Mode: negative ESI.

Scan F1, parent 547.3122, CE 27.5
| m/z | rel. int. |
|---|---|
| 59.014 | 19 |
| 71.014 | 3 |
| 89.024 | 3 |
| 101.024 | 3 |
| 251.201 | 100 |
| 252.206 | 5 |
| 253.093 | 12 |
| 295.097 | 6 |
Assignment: Ion formula probably C27H47O11-.
Peak assignments: 253.093 C9H17O8-; 251.201 C16H27O2-; 59.014 C2H3O2-

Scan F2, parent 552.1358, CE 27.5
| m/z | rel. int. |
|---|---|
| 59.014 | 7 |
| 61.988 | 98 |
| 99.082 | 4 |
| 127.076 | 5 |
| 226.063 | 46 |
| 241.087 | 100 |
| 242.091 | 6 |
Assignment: By mass alone: 127.076 C7H11O2-, 59.014 C2H3O2-.

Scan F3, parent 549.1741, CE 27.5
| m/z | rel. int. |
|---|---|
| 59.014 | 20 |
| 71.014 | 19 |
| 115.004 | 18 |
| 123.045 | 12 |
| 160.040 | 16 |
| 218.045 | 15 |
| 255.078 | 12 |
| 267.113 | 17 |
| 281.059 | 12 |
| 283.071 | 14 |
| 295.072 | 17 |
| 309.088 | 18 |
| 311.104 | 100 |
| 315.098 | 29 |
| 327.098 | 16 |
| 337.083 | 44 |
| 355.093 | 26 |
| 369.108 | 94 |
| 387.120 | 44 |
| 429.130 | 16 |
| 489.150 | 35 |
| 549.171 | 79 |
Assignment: By mass alone: 123.045 C7H7O2-, 115.004 C4H3O4-, 71.014 C3H3O2-, 59.014 C2H3O2-.

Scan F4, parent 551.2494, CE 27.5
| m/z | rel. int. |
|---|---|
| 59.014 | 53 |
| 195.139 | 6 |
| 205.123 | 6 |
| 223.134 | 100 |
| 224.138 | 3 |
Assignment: Ion formula probably C28H39O11-.
Peak assignments: 223.134 C13H19O3-; 205.123 C13H17O2-; 195.139 C12H19O2-; 59.014 C2H3O2-

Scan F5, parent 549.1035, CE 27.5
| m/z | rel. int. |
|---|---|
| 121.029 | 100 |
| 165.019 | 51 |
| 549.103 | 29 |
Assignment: Tentatively O=C(O)c1ccc(C(=O)OCCOC(=O)c2ccc(C(=O)OCCOC(=O)c3ccc(C(=O)O)cc3)cc2)cc1 or a related isomer (C28H22O12, [M-H]-).
Peak assignments: 549.103 precursor; 165.019 C8H5O4-; 121.029 C7H5O2-
Structure candidates for C28H22O12 [M-H]-, most likely first: O=C(O)c1ccc(C(=O)OCCOC(=O)c2ccc(C(=O)OCCOC(=O)c3ccc(C(=O)O)cc3)cc2)cc1 (0.38); none of these (0.62)

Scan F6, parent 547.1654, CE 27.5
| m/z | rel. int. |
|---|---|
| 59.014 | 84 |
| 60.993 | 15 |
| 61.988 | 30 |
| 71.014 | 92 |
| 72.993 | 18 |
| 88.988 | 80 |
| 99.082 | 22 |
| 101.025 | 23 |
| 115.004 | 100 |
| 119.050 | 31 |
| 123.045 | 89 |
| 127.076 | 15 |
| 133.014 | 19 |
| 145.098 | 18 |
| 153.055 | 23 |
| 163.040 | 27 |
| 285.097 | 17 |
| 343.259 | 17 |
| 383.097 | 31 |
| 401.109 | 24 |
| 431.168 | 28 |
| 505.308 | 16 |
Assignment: Precursor loses C6H10O4 to 401.109. By mass alone: 127.076 C7H11O2-, 123.045 C7H7O2-, 119.050 C8H7O-, 115.004 C4H3O4-, 101.025 C4H5O3-, 99.082 C6H11O-, 72.993 C2HO3-, 71.014 C3H3O2-, 59.014 C2H3O2-.

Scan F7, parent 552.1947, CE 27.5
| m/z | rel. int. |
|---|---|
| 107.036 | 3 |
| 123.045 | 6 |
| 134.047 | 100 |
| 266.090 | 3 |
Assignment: Ion formula probably C23H30N5O11-.
Peak assignments: 134.047 C5H4N5-; 123.045 C7H7O2-

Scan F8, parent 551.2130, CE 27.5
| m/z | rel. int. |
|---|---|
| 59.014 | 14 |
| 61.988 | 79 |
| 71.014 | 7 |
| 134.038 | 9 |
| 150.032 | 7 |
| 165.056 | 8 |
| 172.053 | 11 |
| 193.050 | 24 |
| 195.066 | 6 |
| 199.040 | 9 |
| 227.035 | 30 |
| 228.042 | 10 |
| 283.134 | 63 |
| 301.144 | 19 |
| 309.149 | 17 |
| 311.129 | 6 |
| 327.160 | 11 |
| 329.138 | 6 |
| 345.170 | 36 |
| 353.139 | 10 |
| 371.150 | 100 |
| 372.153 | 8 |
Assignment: Ion formula C27H35O12-; adduct and structure open.

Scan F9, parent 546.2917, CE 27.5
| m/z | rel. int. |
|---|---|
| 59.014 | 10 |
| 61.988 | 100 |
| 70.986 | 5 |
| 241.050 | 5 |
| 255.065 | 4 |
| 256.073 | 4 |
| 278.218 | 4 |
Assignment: Ion formula probably C26H44NO11-.
Peak assignments: 59.014 C2H3O2-

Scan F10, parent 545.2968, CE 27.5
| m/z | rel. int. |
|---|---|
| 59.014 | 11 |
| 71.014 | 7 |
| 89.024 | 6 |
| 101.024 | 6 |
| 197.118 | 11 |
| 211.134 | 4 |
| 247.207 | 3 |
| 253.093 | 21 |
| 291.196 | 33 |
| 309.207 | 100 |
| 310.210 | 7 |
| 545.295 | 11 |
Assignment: Ion formula C27H45O11-; adduct and structure open.

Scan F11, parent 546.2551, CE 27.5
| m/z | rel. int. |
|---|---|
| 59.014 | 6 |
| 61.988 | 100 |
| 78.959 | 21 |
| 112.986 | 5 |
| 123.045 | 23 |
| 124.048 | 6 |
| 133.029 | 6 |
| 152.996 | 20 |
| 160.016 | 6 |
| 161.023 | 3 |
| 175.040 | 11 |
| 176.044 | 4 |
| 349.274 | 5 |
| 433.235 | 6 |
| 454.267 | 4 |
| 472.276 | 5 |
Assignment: By mass alone: 123.045 C7H7O2-, 59.014 C2H3O2-.

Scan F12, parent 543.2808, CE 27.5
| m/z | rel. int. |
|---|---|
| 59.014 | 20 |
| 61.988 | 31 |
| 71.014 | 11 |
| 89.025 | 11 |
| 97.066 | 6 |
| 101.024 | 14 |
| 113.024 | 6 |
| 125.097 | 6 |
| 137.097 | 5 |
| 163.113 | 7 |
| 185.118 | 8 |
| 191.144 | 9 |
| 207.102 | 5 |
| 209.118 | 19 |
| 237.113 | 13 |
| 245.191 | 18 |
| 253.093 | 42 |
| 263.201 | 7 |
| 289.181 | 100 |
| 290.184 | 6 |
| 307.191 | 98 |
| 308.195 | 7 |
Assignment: Ion formula C27H43O11-; adduct and structure open.

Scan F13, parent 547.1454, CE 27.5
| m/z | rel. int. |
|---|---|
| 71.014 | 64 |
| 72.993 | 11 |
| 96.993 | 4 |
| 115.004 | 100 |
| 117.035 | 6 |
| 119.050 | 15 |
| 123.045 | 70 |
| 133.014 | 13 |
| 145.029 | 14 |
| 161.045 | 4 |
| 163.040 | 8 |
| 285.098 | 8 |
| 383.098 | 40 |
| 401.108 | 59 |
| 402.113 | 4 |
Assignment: Ion formula probably C26H27O13-.
Peak assignments: 163.040 C9H7O3-; 161.045 C6H9O5-; 145.029 C9H5O2-; 133.014 C4H5O5-; 123.045 C7H7O2-; 119.050 C8H7O-; 117.035 C8H5O-; 115.004 C4H3O4-; 96.993 C4HO3-; 72.993 C2HO3-; 71.014 C3H3O2-

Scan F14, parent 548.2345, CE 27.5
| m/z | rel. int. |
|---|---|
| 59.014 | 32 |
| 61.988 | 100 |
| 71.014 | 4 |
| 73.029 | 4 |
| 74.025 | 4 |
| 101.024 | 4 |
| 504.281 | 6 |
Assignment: Ion formula probably C24H38NO13-.
Peak assignments: 59.014 C2H3O2-

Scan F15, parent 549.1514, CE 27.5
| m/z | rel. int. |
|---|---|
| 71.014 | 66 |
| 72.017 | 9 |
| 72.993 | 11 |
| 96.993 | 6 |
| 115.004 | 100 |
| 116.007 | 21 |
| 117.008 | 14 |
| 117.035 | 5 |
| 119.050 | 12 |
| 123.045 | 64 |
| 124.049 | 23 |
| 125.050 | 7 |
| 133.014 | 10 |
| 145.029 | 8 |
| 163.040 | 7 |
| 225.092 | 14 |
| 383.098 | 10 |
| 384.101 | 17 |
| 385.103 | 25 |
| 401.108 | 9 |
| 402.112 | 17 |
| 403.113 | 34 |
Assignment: By mass alone: 123.045 C7H7O2-, 119.050 C8H7O-, 117.035 C8H5O-, 115.004 C4H3O4-, 72.993 C2HO3-, 71.014 C3H3O2-.

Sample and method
Organism listed for the study: Bletilla striata
Acquired on: Q Exactive
Study: Reference metabolome of Bletilla striata, several tissues, redundant spectra removed
